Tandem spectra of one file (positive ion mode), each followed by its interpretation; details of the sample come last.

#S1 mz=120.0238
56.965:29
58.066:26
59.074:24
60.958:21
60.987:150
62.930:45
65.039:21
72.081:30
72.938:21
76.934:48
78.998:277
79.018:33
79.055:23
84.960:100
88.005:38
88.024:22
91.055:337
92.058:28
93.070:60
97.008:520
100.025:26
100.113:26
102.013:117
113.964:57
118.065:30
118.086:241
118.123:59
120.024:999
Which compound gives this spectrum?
Neutral losses: H2O to 102.013. Formula: undetermined. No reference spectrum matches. Retention time: 412 s.

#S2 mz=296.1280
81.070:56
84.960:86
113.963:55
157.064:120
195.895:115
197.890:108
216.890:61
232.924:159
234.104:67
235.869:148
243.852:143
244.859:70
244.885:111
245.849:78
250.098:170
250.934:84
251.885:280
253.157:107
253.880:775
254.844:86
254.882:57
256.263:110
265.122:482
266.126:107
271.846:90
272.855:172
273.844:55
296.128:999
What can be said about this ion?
Small ions: 81.070 C6H9+. Formula: undetermined. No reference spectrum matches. Retention time: 412 s.

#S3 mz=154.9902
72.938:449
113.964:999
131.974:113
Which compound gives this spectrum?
Likely inorganic or metal-containing ion. Estimated probability 0.80. Retention time: 414 s.

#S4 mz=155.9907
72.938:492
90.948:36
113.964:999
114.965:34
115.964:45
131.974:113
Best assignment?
Likely inorganic or metal-containing ion. Estimated probability 0.80. Retention time: 414 s.

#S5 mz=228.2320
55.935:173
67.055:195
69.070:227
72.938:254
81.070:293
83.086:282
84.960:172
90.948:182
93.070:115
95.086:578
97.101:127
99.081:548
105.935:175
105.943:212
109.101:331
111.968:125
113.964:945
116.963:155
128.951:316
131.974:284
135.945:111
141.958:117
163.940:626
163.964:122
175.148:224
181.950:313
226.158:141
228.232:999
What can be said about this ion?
Best ion formula, uncertain: C14H30NO+. Some main peaks are unassigned, so the spectrum may be mixed. Retention time: 415 s.

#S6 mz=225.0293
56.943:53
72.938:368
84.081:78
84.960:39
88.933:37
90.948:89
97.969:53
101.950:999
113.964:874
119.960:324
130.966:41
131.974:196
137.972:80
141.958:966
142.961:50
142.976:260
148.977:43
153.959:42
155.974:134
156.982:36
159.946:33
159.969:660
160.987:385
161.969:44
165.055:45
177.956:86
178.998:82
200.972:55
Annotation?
Likely inorganic or metal-containing ion. Estimated probability 0.80. Retention time: 416 s.

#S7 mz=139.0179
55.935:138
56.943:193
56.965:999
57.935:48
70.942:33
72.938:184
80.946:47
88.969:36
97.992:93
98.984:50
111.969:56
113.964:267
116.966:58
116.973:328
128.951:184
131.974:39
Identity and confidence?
Likely inorganic or metal-containing ion. Estimated probability 0.80. Retention time: 416 s.

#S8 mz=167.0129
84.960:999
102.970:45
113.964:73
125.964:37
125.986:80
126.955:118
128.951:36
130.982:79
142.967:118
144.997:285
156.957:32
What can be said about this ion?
Likely inorganic or metal-containing ion. Estimated probability 0.80. Retention time: 417 s.

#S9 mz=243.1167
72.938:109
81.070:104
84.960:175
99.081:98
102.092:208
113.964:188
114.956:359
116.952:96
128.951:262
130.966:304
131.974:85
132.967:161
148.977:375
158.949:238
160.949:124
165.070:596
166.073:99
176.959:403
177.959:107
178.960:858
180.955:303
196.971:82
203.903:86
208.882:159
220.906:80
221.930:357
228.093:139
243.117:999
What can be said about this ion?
Best ion formula, uncertain: C19H15+. Some main peaks are unassigned, so the spectrum may be mixed. Retention time: 417 s.

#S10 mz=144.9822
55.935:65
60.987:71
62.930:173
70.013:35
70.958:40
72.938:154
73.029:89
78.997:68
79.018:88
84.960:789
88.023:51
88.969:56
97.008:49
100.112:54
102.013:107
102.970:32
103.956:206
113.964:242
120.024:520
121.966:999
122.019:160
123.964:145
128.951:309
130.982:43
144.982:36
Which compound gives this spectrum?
Neutral losses: C2H4O2 to 84.960. Formula: undetermined. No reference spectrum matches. Retention time: 417 s.

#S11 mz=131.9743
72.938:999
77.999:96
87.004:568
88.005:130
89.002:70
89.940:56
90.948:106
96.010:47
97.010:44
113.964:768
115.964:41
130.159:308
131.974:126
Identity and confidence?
Likely iron adduct ion: FeC2H6NO2+. Estimated probability 0.97. Retention time: 417 s.

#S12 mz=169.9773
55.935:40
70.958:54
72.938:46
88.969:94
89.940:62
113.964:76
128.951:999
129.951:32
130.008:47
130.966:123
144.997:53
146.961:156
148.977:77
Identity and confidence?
Likely inorganic or metal-containing ion. Estimated probability 0.80. Retention time: 418 s.

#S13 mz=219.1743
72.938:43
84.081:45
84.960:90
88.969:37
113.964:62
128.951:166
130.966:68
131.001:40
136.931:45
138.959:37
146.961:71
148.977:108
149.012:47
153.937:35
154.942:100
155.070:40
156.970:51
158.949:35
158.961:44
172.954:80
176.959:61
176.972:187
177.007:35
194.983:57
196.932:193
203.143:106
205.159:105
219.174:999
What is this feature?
Formula: undetermined. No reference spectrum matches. Retention time: 419 s.

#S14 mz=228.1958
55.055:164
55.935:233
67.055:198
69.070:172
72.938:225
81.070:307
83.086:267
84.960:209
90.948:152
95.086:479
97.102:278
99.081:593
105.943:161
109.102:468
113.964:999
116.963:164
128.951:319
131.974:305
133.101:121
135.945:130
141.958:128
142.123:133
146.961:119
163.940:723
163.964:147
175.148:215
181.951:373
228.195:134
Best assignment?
Composition C13H26NO2+; not identified further. Retention time: 419 s.

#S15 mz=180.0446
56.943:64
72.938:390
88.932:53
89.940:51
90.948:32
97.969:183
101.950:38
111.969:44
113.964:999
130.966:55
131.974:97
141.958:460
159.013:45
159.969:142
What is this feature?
Likely inorganic or metal-containing ion. Estimated probability 0.80. Retention time: 419 s.

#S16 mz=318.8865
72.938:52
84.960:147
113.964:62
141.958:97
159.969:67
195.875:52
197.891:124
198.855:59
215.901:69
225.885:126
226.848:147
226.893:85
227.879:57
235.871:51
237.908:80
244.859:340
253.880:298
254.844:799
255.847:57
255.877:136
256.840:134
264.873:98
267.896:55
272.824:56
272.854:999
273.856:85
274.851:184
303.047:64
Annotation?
Likely inorganic or metal-containing ion. Estimated probability 0.80. Retention time: 422 s.

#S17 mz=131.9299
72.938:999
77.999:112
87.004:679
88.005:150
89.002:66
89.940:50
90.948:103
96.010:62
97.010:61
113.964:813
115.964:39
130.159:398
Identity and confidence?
Likely inorganic or metal-containing ion. Estimated probability 0.80. Retention time: 422 s.

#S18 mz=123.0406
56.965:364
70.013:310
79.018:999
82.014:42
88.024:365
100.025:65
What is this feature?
Likely magnesium adduct ion: MgC4H7N2O+. Estimated probability 0.75. Retention time: 422 s.

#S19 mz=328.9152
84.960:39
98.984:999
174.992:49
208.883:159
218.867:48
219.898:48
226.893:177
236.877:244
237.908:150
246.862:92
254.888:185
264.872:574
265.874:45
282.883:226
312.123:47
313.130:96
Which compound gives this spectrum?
Likely inorganic or metal-containing ion. Estimated probability 0.80. Retention time: 422 s.

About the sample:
Species: Nelumbo nucifera
MS platform: Q Exactive
Study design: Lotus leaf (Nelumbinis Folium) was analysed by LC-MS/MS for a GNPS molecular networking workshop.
Material: leaf
Method: Q Exactive
Dataset: Workshop molecular network
Keywords: Lotus leaf (Nelumbinis Folium), GNPS
MassIVE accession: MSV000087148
